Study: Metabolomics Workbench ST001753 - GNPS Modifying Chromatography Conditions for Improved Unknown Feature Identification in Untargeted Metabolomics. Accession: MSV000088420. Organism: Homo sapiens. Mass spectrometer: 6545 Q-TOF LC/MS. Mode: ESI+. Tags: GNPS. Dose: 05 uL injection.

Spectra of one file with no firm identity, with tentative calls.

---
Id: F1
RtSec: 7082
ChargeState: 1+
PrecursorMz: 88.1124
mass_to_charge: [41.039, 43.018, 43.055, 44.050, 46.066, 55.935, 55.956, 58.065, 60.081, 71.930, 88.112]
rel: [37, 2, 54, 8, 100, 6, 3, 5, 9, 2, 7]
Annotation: C5H14N+; most likely C5H13N as [M+H]+. No structure assigned. Class: Organonitrogen compounds.
Possible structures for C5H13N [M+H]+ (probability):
- N-ethylpropan-1-amine, CCCNCC (0.16)
- N,N-dimethylpropan-1-amine, CCCN(C)C (0.08)
- N-ethylpropan-2-amine, CCNC(C)C (0.04)
- methanidyl-methyl-propan-2-ylazanium, [CH2-][NH+](C)C(C)C (0.03)
- other (0.69)
Peak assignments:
- m/z 41.039 C3H5+ (loss of C2H9N)
- m/z 43.055 C3H7+ (loss of C2H7N)
- m/z 44.050 C2H6N+ (loss of C3H8)
- m/z 46.066 C2H8N+ (loss of C3H6)
- m/z 58.065 C3H8N+ (loss of C2H6)
- m/z 60.081 C3H10N+ (loss of C2H4)
- m/z 88.112 precursor

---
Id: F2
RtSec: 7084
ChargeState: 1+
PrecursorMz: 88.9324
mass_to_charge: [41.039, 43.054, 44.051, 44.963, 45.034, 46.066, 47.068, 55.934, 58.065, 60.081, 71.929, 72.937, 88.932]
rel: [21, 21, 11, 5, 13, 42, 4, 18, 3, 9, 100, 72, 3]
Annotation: Probably not a sample metabolite as such: iron adduct ion, FeHO2+.

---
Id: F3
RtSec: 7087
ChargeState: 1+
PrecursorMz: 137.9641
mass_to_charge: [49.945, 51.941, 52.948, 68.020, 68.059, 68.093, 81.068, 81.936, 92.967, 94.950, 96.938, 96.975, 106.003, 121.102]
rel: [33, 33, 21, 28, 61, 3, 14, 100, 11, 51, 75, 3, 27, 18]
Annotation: Likely inorganic or metal-containing ion.

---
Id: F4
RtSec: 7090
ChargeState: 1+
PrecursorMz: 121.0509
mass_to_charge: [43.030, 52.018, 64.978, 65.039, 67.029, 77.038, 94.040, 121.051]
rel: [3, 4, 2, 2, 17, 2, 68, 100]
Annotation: Likely Purine, c1ncc2nc[nH]c2n1 (C5H4N4, [M+H]+).
Possible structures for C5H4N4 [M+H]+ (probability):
- Purine, c1ncc2nc[nH]c2n1 (0.86)
- other (0.14)
Peak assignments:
- m/z 52.018 C3H2N+ (loss of C2H3N3)
- m/z 67.029 C3H3N2+ (loss of C2H2N2)
- m/z 94.040 C4H4N3+ (loss of HCN)
- m/z 121.051 precursor

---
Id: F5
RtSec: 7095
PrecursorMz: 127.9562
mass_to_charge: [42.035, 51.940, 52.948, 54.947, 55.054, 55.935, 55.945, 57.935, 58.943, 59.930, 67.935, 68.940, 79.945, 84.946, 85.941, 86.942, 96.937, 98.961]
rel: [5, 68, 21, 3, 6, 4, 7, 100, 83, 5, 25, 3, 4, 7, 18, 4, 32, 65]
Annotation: Likely inorganic or metal-containing ion.

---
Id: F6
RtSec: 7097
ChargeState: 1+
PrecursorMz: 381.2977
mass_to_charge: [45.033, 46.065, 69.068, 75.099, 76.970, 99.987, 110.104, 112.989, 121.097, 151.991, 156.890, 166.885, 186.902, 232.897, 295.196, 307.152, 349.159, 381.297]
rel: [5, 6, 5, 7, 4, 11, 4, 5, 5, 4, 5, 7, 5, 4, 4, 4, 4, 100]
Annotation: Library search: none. No confident formula. By mass alone: 121.097 C4H13N2O2+, 46.065 C2H8N+, 45.033 C2H5O+.

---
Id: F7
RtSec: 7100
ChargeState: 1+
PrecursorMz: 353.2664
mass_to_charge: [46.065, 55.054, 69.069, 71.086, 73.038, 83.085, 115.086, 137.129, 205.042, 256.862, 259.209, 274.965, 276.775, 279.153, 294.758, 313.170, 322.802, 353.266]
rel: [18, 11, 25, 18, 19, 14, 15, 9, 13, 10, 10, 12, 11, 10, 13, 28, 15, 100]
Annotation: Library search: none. No confident formula. By mass alone: 83.085 C6H11+, 55.054 C4H7+, 46.065 C2H8N+.

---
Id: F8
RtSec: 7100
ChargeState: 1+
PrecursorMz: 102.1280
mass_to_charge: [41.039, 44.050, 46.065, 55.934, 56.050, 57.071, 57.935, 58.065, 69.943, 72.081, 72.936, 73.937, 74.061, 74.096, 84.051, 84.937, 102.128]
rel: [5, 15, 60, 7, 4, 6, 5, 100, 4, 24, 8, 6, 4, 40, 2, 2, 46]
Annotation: Likely Triethylamine, CCN(CC)CC (C6H15N, [M+H]+). Class: Organonitrogen compounds.
Possible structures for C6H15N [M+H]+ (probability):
- Triethylamine, CCN(CC)CC (0.80)
- other (0.20)
Peak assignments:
- m/z 41.039 C3H5+ (loss of C3H11N)
- m/z 44.050 C2H6N+ (loss of C4H10)
- m/z 46.065 C2H8N+ (loss of C4H8)
- m/z 58.065 C3H8N+ (loss of C3H8)
- m/z 72.081 C4H10N+ (loss of C2H6)
- m/z 74.096 C4H12N+ (loss of C2H4)
- m/z 102.128 precursor
